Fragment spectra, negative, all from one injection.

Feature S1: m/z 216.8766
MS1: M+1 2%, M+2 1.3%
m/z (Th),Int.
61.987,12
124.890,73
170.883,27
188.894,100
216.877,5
Reads as inorganic or metal-containing ion. (p = 0.80). Observed at 12.6 min. CE 30.

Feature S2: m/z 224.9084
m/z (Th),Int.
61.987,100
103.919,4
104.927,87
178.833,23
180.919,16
Reads as inorganic or metal-containing ion. (p = 0.80). Observed at 12.6 min. CE 30.

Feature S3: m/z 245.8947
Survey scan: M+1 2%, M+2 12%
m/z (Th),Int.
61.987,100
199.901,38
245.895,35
Reads as inorganic or metal-containing ion. A better scan would help confirm this. (p = 0.77). Observed at 12.6 min. CE 30.

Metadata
Source: Arabidopsis thaliana
Instrument: Thermo Q Exactive HF hybrid Orbitrap
This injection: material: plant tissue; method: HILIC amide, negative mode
Project: Arabidopsis Nit1 knockout metabolomics
